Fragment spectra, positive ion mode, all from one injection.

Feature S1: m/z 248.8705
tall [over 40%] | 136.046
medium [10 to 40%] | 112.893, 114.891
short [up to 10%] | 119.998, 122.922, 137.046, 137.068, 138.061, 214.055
Likely inorganic or metal-containing ion. A better scan would help confirm this. (p = 0.78). Eluted at 0.2 min.

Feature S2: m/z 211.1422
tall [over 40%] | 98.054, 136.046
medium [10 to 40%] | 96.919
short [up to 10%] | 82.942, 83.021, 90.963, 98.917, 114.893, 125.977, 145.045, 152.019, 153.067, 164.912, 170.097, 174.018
The ion is C9H20N2NaO2+. This ion alone may not settle the call. Much of the strong signal is not assigned to this ion. Eluted at 0.2 min.

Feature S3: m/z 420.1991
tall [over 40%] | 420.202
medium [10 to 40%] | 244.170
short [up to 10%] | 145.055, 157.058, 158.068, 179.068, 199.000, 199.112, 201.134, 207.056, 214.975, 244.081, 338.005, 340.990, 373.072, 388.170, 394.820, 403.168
[M+H]+ of C22H29NO7; a weak lead is O=C(O)C1OC(Oc2ccc3c(c2)C24CCCCC2C(C3)NCC4)C(O)C(O)C1O or something close to it. A better scan would help confirm this. (p = 0.56). Eluted at 2.1 min.
Candidates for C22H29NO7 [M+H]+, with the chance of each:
O=C(O)C1OC(Oc2ccc3c(c2)C24CCCCC2C(C3)NCC4)C(O)C(O)C1O, p=0.56
something else, p=0.44
Assigned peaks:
179.068 C10H11O3+
199.112 C14H15O+
244.081 C10H14NO6+ (loss of C12H16O)
244.170 C16H22NO+ (loss of C6H8O6)
388.170 C21H26NO6+ (loss of CH4O)
420.202 C22H30NO7+ precursor

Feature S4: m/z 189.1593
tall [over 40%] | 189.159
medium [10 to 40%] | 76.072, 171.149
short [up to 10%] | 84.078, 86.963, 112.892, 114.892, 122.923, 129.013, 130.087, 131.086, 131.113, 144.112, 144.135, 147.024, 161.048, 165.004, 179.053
The ion is C9H21N2O2+. Eluted at 0.2 min.

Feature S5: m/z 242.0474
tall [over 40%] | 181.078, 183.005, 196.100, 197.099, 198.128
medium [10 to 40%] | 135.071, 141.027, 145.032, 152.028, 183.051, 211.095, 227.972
Best ion formula, uncertain: C8H13NNaO4S+. A better scan would help confirm this. Eluted at 0.5 min.

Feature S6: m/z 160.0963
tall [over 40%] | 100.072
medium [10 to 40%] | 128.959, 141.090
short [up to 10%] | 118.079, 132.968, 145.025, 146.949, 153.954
Best ion formula, uncertain: C7H14NO3+. Much of the strong signal is not assigned to this ion. Eluted at 0.8 min.

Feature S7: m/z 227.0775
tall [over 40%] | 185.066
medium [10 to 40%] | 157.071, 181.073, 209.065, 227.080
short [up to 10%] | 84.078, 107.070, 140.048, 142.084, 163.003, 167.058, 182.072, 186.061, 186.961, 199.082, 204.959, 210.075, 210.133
[M+H]+ of C8H10N4O4, probably 5-Acetylamino-6-formylamino-3-methyluracil, CC(=O)Nc1c(NC=O)[nH]c(=O)n(C)c1=O. Likely class: Organonitrogen compounds. (p = 0.78). Eluted at 0.4 min.
Candidates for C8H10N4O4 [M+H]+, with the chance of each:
5-Acetylamino-6-formylamino-3-methyluracil, CC(=O)Nc1c(NC=O)[nH]c(=O)n(C)c1=O, p=0.78
something else, p=0.22
Assigned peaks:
157.071 C5H9N4O2+ (loss of C3H2O2)
181.073 C7H9N4O2+ (loss of CH2O2)
185.066 C6H9N4O3+ (loss of C2H2O)
199.082 C7H11N4O3+ (loss of CO)
209.065 C8H9N4O3+ (loss of H2O)

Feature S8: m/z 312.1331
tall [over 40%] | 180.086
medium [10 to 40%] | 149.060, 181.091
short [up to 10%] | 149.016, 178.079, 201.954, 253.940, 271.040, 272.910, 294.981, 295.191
[M+H]+ of C12H17N5O5; a weak lead is N2,N2-Dimethylguanosine, CN(C)c1nc2c(ncn2C2OC(CO)C(O)C2O)c(=O)[nH]1 or something close to it. (p = 0.55). Eluted at 1.2 min.
Candidates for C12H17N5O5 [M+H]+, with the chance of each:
N2,N2-Dimethylguanosine, CN(C)c1nc2c(ncn2C2OC(CO)C(O)C2O)c(=O)[nH]1, p=0.48
something else, p=0.52
Assigned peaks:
149.060 C9H9O2+ (loss of C3H9N5O3)

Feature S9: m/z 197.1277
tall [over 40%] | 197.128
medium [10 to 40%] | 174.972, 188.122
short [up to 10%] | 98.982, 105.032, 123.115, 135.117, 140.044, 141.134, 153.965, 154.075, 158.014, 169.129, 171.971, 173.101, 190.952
Best ion formula, uncertain: C10H17N2O2+. This ion alone may not settle the call. Eluted at 2.1 min.

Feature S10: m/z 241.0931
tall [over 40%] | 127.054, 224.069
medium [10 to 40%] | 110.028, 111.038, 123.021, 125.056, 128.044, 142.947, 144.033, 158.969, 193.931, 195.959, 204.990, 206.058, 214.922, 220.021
The ion is C9H13N4O4+. A better scan would help confirm this. Much of the strong signal is not assigned to this ion. Eluted at 0.6 min.

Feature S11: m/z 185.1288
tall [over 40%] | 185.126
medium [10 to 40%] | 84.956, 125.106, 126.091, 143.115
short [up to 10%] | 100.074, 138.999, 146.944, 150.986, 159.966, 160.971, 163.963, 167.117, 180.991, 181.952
Tentatively N-[3-(2-oxopyrrolidin-1-yl)propyl]acetamide, CC(=O)NCCCN1CCCC1=O (C9H16N2O2, [M+H]+). Eluted at 1.3 min.

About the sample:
Sample origin: Homo sapiens
Acquired on: maXis
Study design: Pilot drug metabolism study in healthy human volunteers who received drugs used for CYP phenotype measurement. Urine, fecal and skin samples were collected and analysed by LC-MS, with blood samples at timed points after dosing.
Clinical group: healthy
Material: urine
Dataset: DrugMetabolism
Accession: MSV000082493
